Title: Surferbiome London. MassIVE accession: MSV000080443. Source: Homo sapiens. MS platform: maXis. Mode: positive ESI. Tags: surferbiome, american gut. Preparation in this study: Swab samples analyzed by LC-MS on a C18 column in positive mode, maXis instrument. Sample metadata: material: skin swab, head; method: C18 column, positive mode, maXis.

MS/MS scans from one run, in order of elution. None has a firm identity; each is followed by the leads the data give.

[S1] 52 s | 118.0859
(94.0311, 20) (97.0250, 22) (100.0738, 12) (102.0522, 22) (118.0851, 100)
Best ion formula, uncertain: C5H12NO2+.

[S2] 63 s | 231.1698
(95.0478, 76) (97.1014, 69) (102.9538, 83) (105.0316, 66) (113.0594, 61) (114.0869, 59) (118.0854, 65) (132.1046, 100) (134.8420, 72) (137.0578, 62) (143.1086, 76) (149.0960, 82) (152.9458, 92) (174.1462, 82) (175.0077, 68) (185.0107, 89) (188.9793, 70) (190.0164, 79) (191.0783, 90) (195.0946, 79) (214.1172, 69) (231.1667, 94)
Low-mass fragments fit 118.0854 C5H12NO2+, 113.0594 C6H9O2+, 97.1014 C7H13+. No formula scored well. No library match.

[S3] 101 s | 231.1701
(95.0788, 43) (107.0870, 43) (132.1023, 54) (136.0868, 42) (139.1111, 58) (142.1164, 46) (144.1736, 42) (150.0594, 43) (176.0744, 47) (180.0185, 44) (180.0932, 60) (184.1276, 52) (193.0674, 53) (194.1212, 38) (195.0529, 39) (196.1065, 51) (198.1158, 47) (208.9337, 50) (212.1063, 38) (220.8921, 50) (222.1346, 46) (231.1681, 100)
Low-mass fragments fit 144.1736 C9H22N+, 132.1023 C6H14NO2+. No formula scored well. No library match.

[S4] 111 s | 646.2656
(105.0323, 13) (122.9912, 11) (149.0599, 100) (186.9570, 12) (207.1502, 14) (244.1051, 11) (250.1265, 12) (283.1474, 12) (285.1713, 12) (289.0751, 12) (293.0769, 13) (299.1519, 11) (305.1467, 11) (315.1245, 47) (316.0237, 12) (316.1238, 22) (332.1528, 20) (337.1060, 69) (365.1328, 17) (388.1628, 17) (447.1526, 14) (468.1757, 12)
[2M+NH4]+ of C18H18O5; best candidate, uncertain: Diethylene glycol dibenzoate, O=C(OCCOCCOC(=O)c1ccccc1)c1ccccc1. Another ion of the same compound would help confirm this. Confidence 0.54.
Fragment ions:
447.1526 C22H25NO9+•
337.1060 C20H17O5+
332.1528 C11H26NO10+
316.1238 C10H22NO10+
315.1245 C21H17NO2+•
299.1519 C18H21NO3+•
285.1713 C18H23NO2+•
283.1474 C22H19+
250.1265 C10H20NO6+
149.0599 C9H9O2+
122.9912 C2H3O6+
105.0323 C7H5O+

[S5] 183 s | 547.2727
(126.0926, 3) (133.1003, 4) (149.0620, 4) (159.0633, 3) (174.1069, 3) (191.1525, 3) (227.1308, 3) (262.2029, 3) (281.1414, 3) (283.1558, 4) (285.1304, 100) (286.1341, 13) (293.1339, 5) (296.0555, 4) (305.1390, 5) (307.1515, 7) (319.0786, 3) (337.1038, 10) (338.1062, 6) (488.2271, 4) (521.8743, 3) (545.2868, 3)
Ion C24H44NaO12+, likely [2M+Na]+ of C12H22O6; structure open. Another ion of the same compound would help confirm this. Confidence 0.83.
Fragment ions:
307.1515 C15H24NaO5+
293.1339 C14H22NaO5+
133.1003 C10H13+

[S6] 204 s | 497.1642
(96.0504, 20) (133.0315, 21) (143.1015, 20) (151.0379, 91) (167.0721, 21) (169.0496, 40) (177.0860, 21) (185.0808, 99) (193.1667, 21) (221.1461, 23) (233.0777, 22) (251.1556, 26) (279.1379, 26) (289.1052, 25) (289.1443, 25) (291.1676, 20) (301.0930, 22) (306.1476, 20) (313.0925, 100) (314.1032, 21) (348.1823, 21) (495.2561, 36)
Best ion formula, uncertain: C23H29O12+. This scan alone may not settle the call.

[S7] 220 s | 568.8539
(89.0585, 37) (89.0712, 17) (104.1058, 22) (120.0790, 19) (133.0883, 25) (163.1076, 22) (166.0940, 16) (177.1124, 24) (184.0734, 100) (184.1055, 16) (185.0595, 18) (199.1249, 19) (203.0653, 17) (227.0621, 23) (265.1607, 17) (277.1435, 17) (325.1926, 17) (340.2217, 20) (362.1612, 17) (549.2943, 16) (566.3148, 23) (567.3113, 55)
Low-mass fragments fit 104.1058 C5H14NO+, 89.0712 C3H9N2O+, 89.0585 C4H9O2+. Often a marker: 104.1058 (choline), 89.0585 (polyethylene glycol unit); isomers are possible. No formula scored well. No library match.

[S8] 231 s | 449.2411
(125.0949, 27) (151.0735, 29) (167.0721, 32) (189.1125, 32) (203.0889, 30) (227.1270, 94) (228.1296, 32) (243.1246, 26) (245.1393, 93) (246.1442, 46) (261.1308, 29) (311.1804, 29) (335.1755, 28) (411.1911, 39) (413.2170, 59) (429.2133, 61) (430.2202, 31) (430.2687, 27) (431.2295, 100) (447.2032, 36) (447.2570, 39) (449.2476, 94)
Precursor loses H2O to 431.2295, 2 H2O to 413.2170. No formula scored well. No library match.

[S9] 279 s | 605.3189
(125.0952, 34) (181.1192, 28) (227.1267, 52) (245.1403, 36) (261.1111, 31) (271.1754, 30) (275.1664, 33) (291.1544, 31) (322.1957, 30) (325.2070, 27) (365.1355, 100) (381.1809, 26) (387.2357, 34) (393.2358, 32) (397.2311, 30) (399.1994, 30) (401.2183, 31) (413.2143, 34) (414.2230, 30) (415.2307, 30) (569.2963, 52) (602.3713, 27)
Precursor loses 2 H2O to 569.2963. No formula scored well. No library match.

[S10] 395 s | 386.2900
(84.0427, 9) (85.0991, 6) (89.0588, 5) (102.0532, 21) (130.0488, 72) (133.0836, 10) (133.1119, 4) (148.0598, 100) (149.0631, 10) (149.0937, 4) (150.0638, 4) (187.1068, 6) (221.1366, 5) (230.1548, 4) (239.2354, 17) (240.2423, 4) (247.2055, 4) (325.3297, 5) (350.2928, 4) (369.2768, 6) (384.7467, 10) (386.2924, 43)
Likely N-Palmitoyl glutamic acid, CCCCCCCCCCCCCCCC(=O)NC(CCC(=O)O)C(=O)O or a close isomer (C21H39NO5, [M+H]+). Likely class: Carboxylic acids and derivatives. This scan alone may not settle the call. Confidence 0.81.
Fragment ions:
386.2924 C21H40NO5+ precursor
239.2354 C16H31O+
148.0598 C5H10NO4+
130.0488 C5H8NO3+
Possible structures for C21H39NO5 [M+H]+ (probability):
81% N-Palmitoyl glutamic acid, CCCCCCCCCCCCCCCC(=O)NC(CCC(=O)O)C(=O)O
19% not listed

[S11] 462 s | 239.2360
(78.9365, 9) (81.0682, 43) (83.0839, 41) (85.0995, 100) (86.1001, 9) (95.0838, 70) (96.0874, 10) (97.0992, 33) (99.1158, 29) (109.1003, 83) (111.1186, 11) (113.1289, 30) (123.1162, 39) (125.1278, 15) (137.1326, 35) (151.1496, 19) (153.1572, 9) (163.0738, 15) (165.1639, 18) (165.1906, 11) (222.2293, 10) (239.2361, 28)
Composition C16H31O+; not identified further. This scan alone may not settle the call. Much of the strong signal is not assigned to this ion.
